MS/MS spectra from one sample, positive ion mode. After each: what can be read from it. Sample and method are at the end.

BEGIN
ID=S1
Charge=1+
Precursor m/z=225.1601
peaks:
70.065 (rel. int. 4) (C4H8N+)
81.071 (rel. int. 39) (C6H9+)
96.081 (rel. int. 5) (C6H10N+)
98.097 (rel. int. 100) (C6H12N+)
109.065 (rel. int. 7) (C7H9O+)
135.081 (rel. int. 5) (C9H11O+ (loss of C3H10N2O))
174.975 (rel. int. 5)
179.082 (rel. int. 4)
181.097 (rel. int. 6) (C9H13N2O2+ (loss of C3H8))
189.066 (rel. int. 5)
189.103 (rel. int. 9)
207.078 (rel. int. 23)
207.113 (rel. int. 16)
207.150 (rel. int. 14) (C12H19N2O+ (loss of H2O))
210.093 (rel. int. 12)
215.922 (rel. int. 4)
222.036 (rel. int. 6)
225.161 (rel. int. 100) (precursor)
END
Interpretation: Tentative composition C12H21N2O2+. Elutes at 62 s.

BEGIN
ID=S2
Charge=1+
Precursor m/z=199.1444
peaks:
55.055 (rel. int. 2) (C4H7+)
72.045 (rel. int. 2) (C3H6NO+)
74.097 (rel. int. 41) (C4H12N+)
83.086 (rel. int. 3) (C6H11+)
100.076 (rel. int. 13) (C5H10NO+ (loss of C5H9NO))
152.066 (rel. int. 2)
154.086 (rel. int. 2) (C8H12NO2+ (loss of C2H7N))
167.090 (rel. int. 10)
181.134 (rel. int. 28) (C10H17N2O+ (loss of H2O))
199.144 (rel. int. 100) (precursor)
END
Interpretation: Tentative composition C10H19N2O2+. Elutes at 78 s.

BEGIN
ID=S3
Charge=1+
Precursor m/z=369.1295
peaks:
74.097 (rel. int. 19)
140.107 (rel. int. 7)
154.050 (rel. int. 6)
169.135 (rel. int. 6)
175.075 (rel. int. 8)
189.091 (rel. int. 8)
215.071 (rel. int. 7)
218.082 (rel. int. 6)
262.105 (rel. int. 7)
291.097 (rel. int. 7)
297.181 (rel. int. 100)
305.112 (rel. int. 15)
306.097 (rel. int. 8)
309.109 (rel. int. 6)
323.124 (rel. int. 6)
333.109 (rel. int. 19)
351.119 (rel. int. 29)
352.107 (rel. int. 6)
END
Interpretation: Mass differences fit 2 H2O to 333.109. By mass alone: 169.135 C9H17N2O+, 154.050 C7H8NO3+, 140.107 C8H14NO+, 74.097 C4H12N+. Elutes at 82 s.

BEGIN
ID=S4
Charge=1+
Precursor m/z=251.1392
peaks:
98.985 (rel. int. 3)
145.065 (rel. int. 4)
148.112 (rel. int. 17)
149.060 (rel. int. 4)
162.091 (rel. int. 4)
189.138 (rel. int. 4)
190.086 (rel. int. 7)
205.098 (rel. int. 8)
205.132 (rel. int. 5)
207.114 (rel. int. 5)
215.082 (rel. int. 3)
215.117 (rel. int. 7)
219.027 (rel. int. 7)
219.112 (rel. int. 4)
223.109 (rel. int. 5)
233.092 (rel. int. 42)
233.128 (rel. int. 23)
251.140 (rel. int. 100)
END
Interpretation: Composition C13H19N2O3+; not identified further. Elutes at 88 s.

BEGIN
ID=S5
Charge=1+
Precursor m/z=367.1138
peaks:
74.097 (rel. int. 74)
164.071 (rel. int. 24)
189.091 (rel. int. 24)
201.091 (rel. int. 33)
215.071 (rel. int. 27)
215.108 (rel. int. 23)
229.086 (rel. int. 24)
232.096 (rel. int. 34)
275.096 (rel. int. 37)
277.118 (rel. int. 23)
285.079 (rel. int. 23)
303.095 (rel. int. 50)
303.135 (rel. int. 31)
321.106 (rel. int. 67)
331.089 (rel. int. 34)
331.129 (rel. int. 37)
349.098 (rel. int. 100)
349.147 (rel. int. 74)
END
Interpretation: By mass alone: 74.097 C4H12N+. Elutes at 93 s.

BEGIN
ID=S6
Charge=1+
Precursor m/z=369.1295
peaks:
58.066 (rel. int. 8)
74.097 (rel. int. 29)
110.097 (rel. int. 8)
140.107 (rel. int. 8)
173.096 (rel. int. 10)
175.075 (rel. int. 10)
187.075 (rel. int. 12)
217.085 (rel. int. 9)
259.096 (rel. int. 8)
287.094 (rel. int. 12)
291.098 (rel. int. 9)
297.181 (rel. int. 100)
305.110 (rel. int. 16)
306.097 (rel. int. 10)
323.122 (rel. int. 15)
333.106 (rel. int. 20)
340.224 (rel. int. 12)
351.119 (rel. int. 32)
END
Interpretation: Mass differences fit H2O to 351.119. By mass alone: 110.097 C7H12N+, 74.097 C4H12N+. Elutes at 104 s.

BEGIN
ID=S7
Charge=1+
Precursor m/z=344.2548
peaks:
74.097 (rel. int. 67) (C4H12N+)
100.076 (rel. int. 94) (C5H10NO+)
100.113 (rel. int. 98) (C6H14N+)
110.060 (rel. int. 10) (C6H8NO+)
209.164 (rel. int. 21)
218.081 (rel. int. 8)
227.175 (rel. int. 13)
236.090 (rel. int. 10)
264.086 (rel. int. 10)
266.103 (rel. int. 8)
280.082 (rel. int. 8)
290.066 (rel. int. 8)
308.075 (rel. int. 11)
308.112 (rel. int. 10)
326.086 (rel. int. 15)
326.124 (rel. int. 14)
326.243 (rel. int. 9)
344.254 (rel. int. 100) (precursor)
END
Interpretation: Ion C17H34N3O4+, likely [M+H]+ of C17H33N3O4; structure open. This scan alone may not settle the call. Elutes at 108 s.
Possible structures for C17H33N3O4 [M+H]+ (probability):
NCCCCCCNC(=O)CCCCC(=O)NCCCCC(=O)O (in silico) 16%
something else 84%

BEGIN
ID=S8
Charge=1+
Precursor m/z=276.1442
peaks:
59.050 (rel. int. 5) (C3H7O+)
70.066 (rel. int. 13) (C4H8N+)
71.050 (rel. int. 10) (C4H7O+)
75.045 (rel. int. 6) (C3H7O2+)
98.061 (rel. int. 100) (C5H8NO+)
100.076 (rel. int. 6) (C5H10NO+)
111.044 (rel. int. 5) (C6H7O2+)
112.076 (rel. int. 91) (C6H10NO+)
130.086 (rel. int. 7) (C6H12NO2+)
184.097 (rel. int. 67) (C9H14NO3+ (loss of C3H8O3))
194.118 (rel. int. 7) (C11H16NO2+ (loss of CH6O4))
204.102 (rel. int. 7) (C12H14NO2+ (loss of H8O4))
218.100 (rel. int. 15)
222.113 (rel. int. 7) (C12H16NO3+ (loss of 3 H2O))
230.081 (rel. int. 6)
230.117 (rel. int. 7)
240.123 (rel. int. 15)
258.154 (rel. int. 5)
END
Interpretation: Ion C12H22NO6+, likely [M+H]+ of C12H21NO6; structure open. Elutes at 114 s.

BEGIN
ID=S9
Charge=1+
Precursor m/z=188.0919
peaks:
68.050 (rel. int. 5) (C4H6N+)
82.029 (rel. int. 5) (C4H4NO+)
86.061 (rel. int. 28) (C4H8NO+)
96.045 (rel. int. 23) (C5H6NO+ (loss of C3H8O3))
114.055 (rel. int. 44) (C5H8NO2+ (loss of C3H6O2))
128.071 (rel. int. 100) (C6H10NO2+ (loss of C2H4O2))
146.081 (rel. int. 76) (C6H12NO3+ (loss of C2H2O))
156.066 (rel. int. 27) (C7H10NO3+ (loss of CH4O))
167.055 (rel. int. 7)
188.092 (rel. int. 6) (precursor)
END
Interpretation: Ion C8H14NO4+, likely [M+H]+ of C8H13NO4; structure open. This scan alone may not settle the call. Elutes at 126 s.
Possible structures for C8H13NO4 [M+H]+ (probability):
methyl (2S,4R)-1-acetyl-4-hydroxypyrrolidine-2-carboxylate, COC(=O)C1CC(O)CN1C(C)=O 8%
methyl (Z)-2-acetamido-4-methoxybut-2-enoate, COCC=C(NC(C)=O)C(=O)OC 6%
something else 86%

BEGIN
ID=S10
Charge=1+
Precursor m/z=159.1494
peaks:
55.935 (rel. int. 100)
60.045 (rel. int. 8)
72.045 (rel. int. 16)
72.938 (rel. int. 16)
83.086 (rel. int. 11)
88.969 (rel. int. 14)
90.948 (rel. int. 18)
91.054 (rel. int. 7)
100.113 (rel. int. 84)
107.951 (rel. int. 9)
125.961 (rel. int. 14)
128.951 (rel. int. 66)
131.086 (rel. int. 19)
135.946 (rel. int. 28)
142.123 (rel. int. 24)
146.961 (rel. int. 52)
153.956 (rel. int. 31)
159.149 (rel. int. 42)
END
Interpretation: Composition C8H19N2O+; not identified further. Possibly formed in the source. Some main peaks are unassigned, so the spectrum may be mixed. Elutes at 142 s.

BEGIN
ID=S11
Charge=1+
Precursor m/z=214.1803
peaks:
53.039 (rel. int. 6) (C4H5+)
57.071 (rel. int. 5) (C4H9+)
69.071 (rel. int. 37) (C5H9+)
72.081 (rel. int. 2) (C4H10N+)
77.039 (rel. int. 2) (C6H5+)
79.055 (rel. int. 3) (C6H7+)
87.081 (rel. int. 3) (C5H11O+)
95.050 (rel. int. 15) (C6H7O+)
96.081 (rel. int. 2) (C6H10N+)
97.065 (rel. int. 11) (C6H9O+)
105.045 (rel. int. 9)
114.092 (rel. int. 28) (C6H12NO+)
129.091 (rel. int. 23) (C7H13O2+ (loss of C5H11N))
141.001 (rel. int. 42)
146.118 (rel. int. 21) (C7H16NO2+ (loss of C5H8))
154.086 (rel. int. 2)
158.027 (rel. int. 16)
214.180 (rel. int. 100) (precursor)
END
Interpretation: Ion C12H24NO2+, likely [M+H]+ of C12H23NO2; structure open. Elutes at 152 s.

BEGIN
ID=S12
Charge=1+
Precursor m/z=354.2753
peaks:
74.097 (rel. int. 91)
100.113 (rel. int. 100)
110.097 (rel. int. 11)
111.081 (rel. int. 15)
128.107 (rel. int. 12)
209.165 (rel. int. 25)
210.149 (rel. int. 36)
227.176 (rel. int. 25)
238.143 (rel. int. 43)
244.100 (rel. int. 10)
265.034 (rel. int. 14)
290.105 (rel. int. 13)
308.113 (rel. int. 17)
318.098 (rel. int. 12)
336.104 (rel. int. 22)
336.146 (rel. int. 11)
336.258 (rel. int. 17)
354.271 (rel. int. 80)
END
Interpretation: By mass alone: 128.107 C7H14NO+, 111.081 C7H11O+, 110.097 C7H12N+, 100.113 C6H14N+, 74.097 C4H12N+. Elutes at 168 s.

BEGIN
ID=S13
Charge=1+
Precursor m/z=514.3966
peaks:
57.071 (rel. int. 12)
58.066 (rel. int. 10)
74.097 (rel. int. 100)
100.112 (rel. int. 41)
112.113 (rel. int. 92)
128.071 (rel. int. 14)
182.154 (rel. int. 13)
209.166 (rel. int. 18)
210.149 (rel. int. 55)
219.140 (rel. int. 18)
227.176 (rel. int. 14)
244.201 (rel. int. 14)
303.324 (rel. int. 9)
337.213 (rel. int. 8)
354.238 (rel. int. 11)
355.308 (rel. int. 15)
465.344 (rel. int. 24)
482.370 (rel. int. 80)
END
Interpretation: By mass alone: 128.071 C6H10NO2+, 112.113 C7H14N+, 100.112 C6H14N+, 74.097 C4H12N+, 58.066 C3H8N+. Elutes at 171 s.

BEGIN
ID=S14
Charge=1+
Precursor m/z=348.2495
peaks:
57.071 (rel. int. 7) (C4H9+)
74.097 (rel. int. 71) (C4H12N+)
84.081 (rel. int. 10) (C5H10N+)
87.051 (rel. int. 7)
96.081 (rel. int. 9) (C6H10N+)
105.070 (rel. int. 7) (C8H9+)
107.086 (rel. int. 10) (C8H11+)
114.092 (rel. int. 100) (C6H12NO+)
124.112 (rel. int. 84) (C8H14N+)
163.075 (rel. int. 7)
218.203 (rel. int. 16)
242.140 (rel. int. 33)
270.185 (rel. int. 16)
288.196 (rel. int. 8)
298.180 (rel. int. 13)
302.103 (rel. int. 7)
316.191 (rel. int. 40)
330.138 (rel. int. 8)
END
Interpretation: Tentative composition C16H34N3O5+. This ion alone may not settle the call. Elutes at 175 s.

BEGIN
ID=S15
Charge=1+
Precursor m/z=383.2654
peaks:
74.097 (rel. int. 15) (C4H12N+)
100.113 (rel. int. 10) (C6H14N+)
111.044 (rel. int. 9) (C6H7O2+)
112.112 (rel. int. 10) (C7H14N+)
114.092 (rel. int. 13) (C6H12NO+)
128.071 (rel. int. 15) (C6H10NO2+)
140.070 (rel. int. 6) (C7H10NO2+)
182.154 (rel. int. 21) (C11H20NO+)
209.165 (rel. int. 6) (C12H21N2O+)
210.149 (rel. int. 100) (C12H20NO2+)
227.175 (rel. int. 19) (C12H23N2O2+)
256.202 (rel. int. 22)
277.118 (rel. int. 7)
319.124 (rel. int. 8)
336.228 (rel. int. 7)
337.212 (rel. int. 24)
354.238 (rel. int. 34)
365.132 (rel. int. 5)
END
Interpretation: Ion C19H35N4O4+, likely [M+H]+ of C19H34N4O4; structure open. This scan alone may not settle the call. Elutes at 179 s.

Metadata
Source given for the study: environmental samples
Acquired on: Q Exactive HF
Preparation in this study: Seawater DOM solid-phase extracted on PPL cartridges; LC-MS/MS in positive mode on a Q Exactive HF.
Sample: setting: incubation experiment E3; method: LC-MS/MS positive mode, Q Exactive HF; material: seawater dissolved organic matter; extract: PPL solid-phase extraction
Project: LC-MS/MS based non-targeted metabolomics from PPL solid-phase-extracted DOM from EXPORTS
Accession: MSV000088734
